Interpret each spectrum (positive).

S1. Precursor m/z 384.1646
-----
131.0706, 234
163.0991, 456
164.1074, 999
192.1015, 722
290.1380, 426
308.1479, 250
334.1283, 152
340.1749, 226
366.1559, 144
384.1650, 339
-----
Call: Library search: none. Formula candidates: C18H26NO8+ 0.89. The first would be C18H25NO8 as [M+H]+. If C18H26NO8+: main product ions: 366.1559 C18H24NO7+, 340.1749 C17H26NO6+, 334.1283 C17H20NO6+, 308.1479 C16H22NO5+, 290.1380 C16H20NO4+, 192.1015 C11H14NO2+, 164.1074 C10H14NO+, 131.0706 C6H11O3+. Precursor loses H2O to 366.1559, CO2 to 340.1749. tR 1.5 min.

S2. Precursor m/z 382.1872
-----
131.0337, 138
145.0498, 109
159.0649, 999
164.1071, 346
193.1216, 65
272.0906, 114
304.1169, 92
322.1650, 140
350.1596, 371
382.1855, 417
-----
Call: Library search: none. Formula candidates: C19H28NO7+ 0.46. Precursor loses CH4O to 350.1596, C2H4O2 to 322.1650. tR 2.0 min.

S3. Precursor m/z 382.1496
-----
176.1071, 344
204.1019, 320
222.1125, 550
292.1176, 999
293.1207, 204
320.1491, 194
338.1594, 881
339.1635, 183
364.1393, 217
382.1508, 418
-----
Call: Ion C18H24NO8+, likely [M+H]+ of C18H23NO8; structure open. Estimated probability 0.87. tR 2.3 min.
Peaks: 176.1071 C11H14NO+; 204.1019 C12H14NO2+; 222.1125 C12H16NO3+; 292.1176 C15H18NO5+ loss of C3H6O3; 320.1491 C17H22NO5+ loss of CH2O3; 338.1594 C17H24NO6+ loss of CO2; 364.1393 C18H22NO7+ loss of H2O; 382.1508 precursor

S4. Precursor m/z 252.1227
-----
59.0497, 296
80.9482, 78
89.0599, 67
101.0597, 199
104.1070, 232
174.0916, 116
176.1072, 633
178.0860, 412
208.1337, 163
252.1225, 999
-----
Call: Ion C13H18NO4+, likely [M+H]+ of C13H17NO4; structure open. Estimated probability 0.88. tR 2.3 min.
Peaks: 59.0497 C3H7O+; 89.0599 C4H9O2+; 101.0597 C5H9O2+; 104.1070 C5H14NO+; 174.0916 C11H12NO+ loss of C2H6O3; 176.1072 C11H14NO+ loss of C2H4O3; 178.0860 C10H12NO2+ loss of C3H6O2; 208.1337 C12H18NO2+ loss of CO2; 252.1225 precursor
Chance of each structure for C13H17NO4 [M+H]+: C=CC1=CC(C(C)(C)C(=O)O)C=CN1C(=O)OC: 0.05; COC(=O)c1c(C=C(C)C(=O)O)c(C)n(C)c1C: 0.05; none of these: 0.90

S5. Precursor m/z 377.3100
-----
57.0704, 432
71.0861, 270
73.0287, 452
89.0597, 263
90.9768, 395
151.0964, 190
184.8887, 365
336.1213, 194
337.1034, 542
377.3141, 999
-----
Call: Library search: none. No confident formula. Low-mass fragments fit 89.0597 C4H9O2+, 73.0287 C3H5O2+, 71.0861 C5H11+, 57.0704 C4H9+. tR 5.1 min.

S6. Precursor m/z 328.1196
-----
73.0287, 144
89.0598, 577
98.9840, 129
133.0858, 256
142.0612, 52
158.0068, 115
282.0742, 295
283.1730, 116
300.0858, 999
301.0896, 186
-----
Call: Tentative composition C18H18NO5+. This scan alone may not settle the call. Estimated probability 0.51. tR 2.8 min.
Peaks: 73.0287 C3H5O2+; 300.0858 C16H14NO5+ loss of C2H4

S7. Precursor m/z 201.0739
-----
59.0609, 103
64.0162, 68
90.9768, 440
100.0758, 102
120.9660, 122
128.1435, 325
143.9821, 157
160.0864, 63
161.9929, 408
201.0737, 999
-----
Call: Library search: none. No confident formula. Low-mass fragments fit 59.0609 C2H7N2+. tR 5.4 min.

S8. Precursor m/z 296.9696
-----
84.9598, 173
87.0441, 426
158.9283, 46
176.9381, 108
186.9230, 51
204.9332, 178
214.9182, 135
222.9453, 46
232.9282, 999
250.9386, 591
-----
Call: Likely inorganic or metal-containing ion. Estimated probability 0.80. tR 3.1 min.

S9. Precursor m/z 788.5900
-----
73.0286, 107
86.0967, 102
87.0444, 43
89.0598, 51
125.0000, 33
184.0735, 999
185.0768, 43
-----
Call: Tentative composition C42H83N3O8P+. Estimated probability 0.67. tR 5.2 min.
Peaks: 73.0286 C3H5O2+; 86.0967 C5H12N+; 87.0444 C4H7O2+; 184.0735 C5H15NO4P+

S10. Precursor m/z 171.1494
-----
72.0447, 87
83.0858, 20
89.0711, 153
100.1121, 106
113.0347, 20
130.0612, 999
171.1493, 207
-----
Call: Ion C9H19N2O+, likely [M+H]+ of C9H18N2O; structure open. Some main peaks are unassigned, so the spectrum may be mixed. tR 5.3 min.

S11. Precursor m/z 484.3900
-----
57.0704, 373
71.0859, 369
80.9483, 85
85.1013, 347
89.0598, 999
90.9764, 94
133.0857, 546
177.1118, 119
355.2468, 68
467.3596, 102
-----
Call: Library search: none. Formula candidates: C23H55N3O5P+ 0.24. Low-mass fragments fit 89.0598 C4H9O2+, 85.1013 C6H13+, 71.0859 C5H11+, 57.0704 C4H9+. tR 4.0 min.

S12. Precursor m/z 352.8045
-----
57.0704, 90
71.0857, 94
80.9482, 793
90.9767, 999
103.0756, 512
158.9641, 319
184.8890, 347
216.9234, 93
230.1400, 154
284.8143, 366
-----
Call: Likely inorganic or metal-containing ion. Estimated probability 0.80. tR 5.4 min.

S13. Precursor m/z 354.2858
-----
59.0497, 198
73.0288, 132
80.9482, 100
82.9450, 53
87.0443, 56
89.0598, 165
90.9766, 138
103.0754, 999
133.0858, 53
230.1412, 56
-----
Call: Ion C17H40NO6+, likely [M+NH4]+ of C17H36O6; structure open. Likely class: Organooxygen compounds. Estimated probability 0.83. tR 3.8 min.
Peaks: 59.0497 C3H7O+; 73.0288 C3H5O2+; 87.0443 C4H7O2+; 89.0598 C4H9O2+; 103.0754 C5H11O2+; 133.0858 C6H13O3+
Chance of each structure for C17H36O6 [M+NH4]+: CCCCCCOCCOCCOCCOCCOCCOC: 0.15; none of these: 0.85

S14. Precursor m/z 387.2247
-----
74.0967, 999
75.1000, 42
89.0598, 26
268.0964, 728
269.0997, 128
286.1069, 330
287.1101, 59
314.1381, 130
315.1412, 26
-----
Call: Ion C22H31N2O4+, likely [M+H]+ of C22H30N2O4; structure open. Estimated probability 0.90. tR 3.6 min.
Peaks: 74.0967 C4H12N+; 286.1069 C16H16NO4+; 314.1381 C18H20NO4+ loss of C4H11N

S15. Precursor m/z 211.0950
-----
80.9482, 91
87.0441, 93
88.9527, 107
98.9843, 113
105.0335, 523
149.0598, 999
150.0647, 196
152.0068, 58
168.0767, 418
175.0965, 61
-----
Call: [M+H]+ of C11H14O4; best candidate, uncertain: 2-(2-Hydroxyethoxy)ethyl benzoate, O=C(OCCOCCO)c1ccccc1. Likely class: Benzene and substituted derivatives. Estimated probability 0.56. tR 4.1 min.
Peaks: 87.0441 C4H7O2+; 105.0335 C7H5O+; 149.0598 C9H9O2+ loss of C2H6O2
Chance of each structure for C11H14O4 [M+H]+: 2-(2-Hydroxyethoxy)ethyl benzoate, O=C(OCCOCCO)c1ccccc1: 0.56; none of these: 0.44

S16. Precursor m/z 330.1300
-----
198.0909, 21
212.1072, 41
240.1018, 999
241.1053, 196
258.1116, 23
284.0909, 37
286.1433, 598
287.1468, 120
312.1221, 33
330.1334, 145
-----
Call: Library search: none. Formula candidates: C16H21NNaO5+ 0.19. tR 1.9 min.

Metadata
Species: Homo sapiens
Mass spectrometer: Q Exactive
Study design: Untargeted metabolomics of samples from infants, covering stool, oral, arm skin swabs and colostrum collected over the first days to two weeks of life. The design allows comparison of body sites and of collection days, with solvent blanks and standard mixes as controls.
Sample: run type: standard; method: C18 reverse phase, positive ESI, Q Exactive; extract: ethanol-water (9:1)
Repository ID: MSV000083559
